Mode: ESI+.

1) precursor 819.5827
++++ [above 50% of base peak] at m/z 819.5817 [C42H84NaO13+ precursor].
+ [below 4%] at m/z 226.9514	507.2770 [C22H44NaO11+]	749.5793 [C41H81O11+ loss of CH3NaO2].
ID: Ion formula probably C42H84NaO13+. This ion alone may not settle the call. Retention time: 22.5 min.

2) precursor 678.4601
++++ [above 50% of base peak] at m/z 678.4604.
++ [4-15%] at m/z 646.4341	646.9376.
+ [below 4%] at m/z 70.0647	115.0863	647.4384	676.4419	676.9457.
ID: Precursor loses CH4O to 646.4341. Small ions: 115.0863 C5H11N2O+, 70.0647 C4H8N+. Possible markers: 70.0647 (proline immonium). Formula: undetermined. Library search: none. Retention time: 24.0 min.

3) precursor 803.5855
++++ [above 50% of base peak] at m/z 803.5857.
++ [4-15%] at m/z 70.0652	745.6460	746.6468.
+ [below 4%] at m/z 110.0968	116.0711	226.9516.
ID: Small ions: 116.0711 C5H10NO2+, 110.0968 C7H12N+, 70.0652 C4H8N+. Possible markers: 70.0652 (proline immonium). Formula: undetermined. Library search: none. Retention time: 23.9 min.

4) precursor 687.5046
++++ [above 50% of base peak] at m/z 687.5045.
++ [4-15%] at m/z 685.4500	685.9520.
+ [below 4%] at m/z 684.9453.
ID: Likely inorganic or metal-containing ion. Retention time: 22.3 min.

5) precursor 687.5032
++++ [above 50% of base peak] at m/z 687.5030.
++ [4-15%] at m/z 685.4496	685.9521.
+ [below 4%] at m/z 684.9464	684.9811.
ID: Likely inorganic or metal-containing ion. Retention time: 22.3 min.

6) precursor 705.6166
++++ [above 50% of base peak] at m/z 70.0652 [C4H8N+]	115.0868 [C5H11N2O+]	405.3484 [C25H45N2O2+]	705.6144 [C43H81N2O5+ precursor].
+++ [15-50%] at m/z 116.0709 [C5H10NO2+]	406.3509	423.3589 [C25H47N2O3+].
++ [4-15%] at m/z 67.0542 [C5H7+]	69.0695 [C5H9+]	71.0688	81.0702 [C6H9+]	95.0860 [C7H11+]	97.0759 [C5H9N2+]	116.0905	226.9518	291.2682 [C20H35O+]	387.3382 [C25H43N2O+]	397.3434 [C23H45N2O3+]	406.3328 [C25H44NO3+]	424.3619	441.3691 [C25H49N2O4+]	687.6036 [C43H79N2O4+ loss of H2O].
ID: Ion C43H81N2O5+, likely [M+H]+ of C43H80N2O5; structure open. Retention time: 24.0 min.
Chance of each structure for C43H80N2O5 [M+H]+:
CCCCCCCCC=CCCCCCCCC(=O)OC(CCCCCCCC=CCCCCCCCC)CC(=O)NC(CCCN)C(=O)O (in silico): 0.16
none of these: 0.84

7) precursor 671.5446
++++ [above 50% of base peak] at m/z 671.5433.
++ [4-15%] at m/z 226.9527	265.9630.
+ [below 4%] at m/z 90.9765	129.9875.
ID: Likely inorganic or metal-containing ion. Retention time: 23.7 min.

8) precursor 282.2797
++++ [above 50% of base peak] at m/z 83.0855 [C6H11+ loss of C12H25NO]	97.1014 [C7H13+ loss of C11H23NO]	134.0967.
+++ [15-50%] at m/z 69.0699 [C5H9+]	81.0702 [C6H9+]	95.0857 [C7H11+ loss of C11H25NO]	97.0653 [C6H9O+ loss of C12H27N]	100.0759 [C5H10NO+ loss of C13H26]	106.0653	107.0859 [C8H11+ loss of C10H25NO]	109.1014 [C8H13+ loss of C10H23NO]	111.0806 [C7H11O+ loss of C11H25N]	111.1171 [C8H15+ loss of C10H21NO]	114.0917 [C6H12NO+ loss of C12H24]	121.1018 [C9H13+ loss of C9H23NO]	125.0964 [C8H13O+ loss of C10H23N]	128.1072 [C7H14NO+ loss of C11H22]	135.1172 [C10H15+ loss of C8H21NO]	149.1330 [C11H17+ loss of C7H19NO]	247.2427 [C18H31+ loss of H2O + NH3]	265.2528 [C18H33O+ loss of NH3]	282.2796 [C18H36NO+ precursor].
++ [4-15%] at m/z 71.0854 [C5H11+]	93.0700 [C7H9+ loss of C11H27NO]	94.0660 [C6H8N+ loss of C12H28O]	123.1170 [C9H15+ loss of C9H21NO]	139.1120 [C9H15O+ loss of C9H21N]	163.1485.
ID: Ion formula C18H36NO+; adduct and structure open. Retention time: 19.0 min.

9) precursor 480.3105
++++ [above 50% of base peak] at m/z 339.2906 [C21H39O3+ loss of C2H8NO4P].
+++ [15-50%] at m/z 340.2949.
ID: Ion formula C23H47NO7P+; adduct and structure open. Class: Glycerophospholipids. This scan alone may not settle the call. Retention time: 17.0 min.

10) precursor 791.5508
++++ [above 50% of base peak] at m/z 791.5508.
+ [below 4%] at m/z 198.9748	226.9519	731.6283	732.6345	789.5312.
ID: Ion formula probably C40H80NaO13+. This ion alone may not settle the call. Retention time: 21.1 min.

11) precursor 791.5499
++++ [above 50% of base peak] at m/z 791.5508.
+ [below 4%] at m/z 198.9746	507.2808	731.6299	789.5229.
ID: Ion formula probably C40H80NaO13+. This ion alone may not settle the call. Retention time: 21.2 min.

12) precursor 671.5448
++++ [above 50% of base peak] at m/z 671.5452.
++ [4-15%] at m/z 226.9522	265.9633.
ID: Likely inorganic or metal-containing ion. This scan alone may not settle the call. Retention time: 23.7 min.

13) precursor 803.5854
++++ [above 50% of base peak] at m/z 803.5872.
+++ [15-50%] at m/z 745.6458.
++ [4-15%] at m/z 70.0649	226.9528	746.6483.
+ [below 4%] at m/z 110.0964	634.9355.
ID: Small ions: 110.0964 C7H12N+, 70.0649 C4H8N+. Possible markers: 70.0649 (proline immonium). Formula: undetermined. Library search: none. Retention time: 23.9 min.

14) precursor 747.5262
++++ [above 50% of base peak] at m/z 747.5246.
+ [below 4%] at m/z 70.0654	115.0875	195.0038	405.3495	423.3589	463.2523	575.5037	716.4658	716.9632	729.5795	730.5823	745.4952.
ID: Small ions: 115.0875 C5H11N2O+, 70.0654 C4H8N+. Possible markers: 70.0654 (proline immonium). Formula: undetermined. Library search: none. Retention time: 21.2 min.

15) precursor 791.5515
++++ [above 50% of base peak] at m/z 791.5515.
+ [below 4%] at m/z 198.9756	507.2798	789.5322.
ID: Ion formula probably C40H80NaO13+. This ion alone may not settle the call. Retention time: 21.2 min.

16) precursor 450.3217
++++ [above 50% of base peak] at m/z 414.3000 [C26H40NO3+ loss of 2 H2O].
+++ [15-50%] at m/z 321.2573 [C24H33+ loss of C2H11NO5]	339.2680 [C24H35O+ loss of C2H9NO4]	415.3037.
++ [4-15%] at m/z 76.0390 [C2H6NO2+]	79.0540 [C6H7+]	81.0695 [C6H9+]	91.0541 [C7H7+]	93.0697 [C7H9+]	95.0854 [C7H11+]	105.0697 [C8H9+]	107.0854 [C8H11+]	119.0853 [C9H11+]	121.1011 [C9H13+]	133.1010 [C10H13+]	135.1166 [C10H15+]	145.1010 [C11H13+]	147.1166 [C11H15+]	158.0810 [C7H12NO3+]	159.1168 [C12H15+]	201.1634 [C15H21+]	211.1477 [C16H19+]	215.1793 [C16H23+]	229.1586 [C16H21O+]	252.1595 [C14H22NO3+ loss of C12H22O2]	278.1748 [C16H24NO3+ loss of C10H20O2]	304.1901 [C18H26NO3+ loss of C8H18O2]	340.2713.
ID: [M+H]+ of C26H43NO5: Glycoursodeoxycholic acid, CC(CCC(=O)NCC(=O)O)C1CCC2C3C(O)CC4CC(O)CCC4(C)C3CCC12C, or an isomer much like it. This scan alone may not settle the call. Retention time: 13.5 min.
Chance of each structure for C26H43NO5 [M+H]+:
Glycoursodeoxycholic acid, CC(CCC(=O)NCC(=O)O)C1CCC2C3C(O)CC4CC(O)CCC4(C)C3CCC12C: 0.25
Glycohyodeoxycholic acid, CC(CCC(=O)NCC(=O)O)C1CCC2C3CC(O)C4CC(O)CCC4(C)C3CCC12C: 0.13
glycodeoxycholic acid, CC(CCC(=O)NCC(=O)O)C1CCC2C3CCC4CC(O)CCC4(C)C3CC(O)C12C: 0.11
none of these: 0.51

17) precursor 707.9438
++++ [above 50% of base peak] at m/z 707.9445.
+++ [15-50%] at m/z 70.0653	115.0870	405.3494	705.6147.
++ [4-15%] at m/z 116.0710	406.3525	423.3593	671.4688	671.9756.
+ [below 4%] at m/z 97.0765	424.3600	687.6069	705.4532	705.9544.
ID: Small ions: 116.0710 C5H10NO2+, 115.0870 C5H11N2O+, 97.0765 C5H9N2+, 70.0653 C4H8N+. Possible markers: 70.0653 (proline immonium). Formula: undetermined. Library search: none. Retention time: 21.7 min.

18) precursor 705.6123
++++ [above 50% of base peak] at m/z 70.0650 [C4H8N+]	115.0868 [C5H11N2O+]	405.3483 [C25H45N2O2+]	705.6135 [C43H81N2O5+ precursor].
+++ [15-50%] at m/z 116.0712 [C5H10NO2+]	423.3593 [C25H47N2O3+].
++ [4-15%] at m/z 71.0684	81.0698 [C6H9+]	95.0853 [C7H11+]	226.9510	291.2692 [C20H35O+]	387.3366 [C25H43N2O+]	397.3439 [C23H45N2O3+]	406.3500	424.3599	441.3691 [C25H49N2O4+]	668.9510	669.4495	687.6043 [C43H79N2O4+ loss of H2O].
ID: Ion C43H81N2O5+, likely [M+H]+ of C43H80N2O5; structure open. Class: Carboxylic acids and derivatives. This scan alone may not settle the call. Retention time: 24.1 min.
Chance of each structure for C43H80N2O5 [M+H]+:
CCCCCCCCC=CCCCCCCCC(=O)OC(CCCCCCCC=CCCCCCCCC)CC(=O)NC(CCCN)C(=O)O (in silico): 0.13
none of these: 0.87

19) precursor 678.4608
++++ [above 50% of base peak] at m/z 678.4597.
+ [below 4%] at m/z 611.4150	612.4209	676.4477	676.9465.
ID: Ion formula probably C39H60N5O5+. This scan alone may not settle the call. Retention time: 23.4 min.

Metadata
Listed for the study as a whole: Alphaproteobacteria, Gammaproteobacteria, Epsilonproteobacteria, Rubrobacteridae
Mass spectrometer: maXis
Preparation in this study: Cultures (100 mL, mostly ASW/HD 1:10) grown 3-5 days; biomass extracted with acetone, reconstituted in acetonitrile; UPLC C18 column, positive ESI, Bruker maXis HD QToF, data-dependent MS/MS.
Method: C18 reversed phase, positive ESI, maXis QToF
Material: bacterial cells
Extract: acetone extract of biomass
Dataset: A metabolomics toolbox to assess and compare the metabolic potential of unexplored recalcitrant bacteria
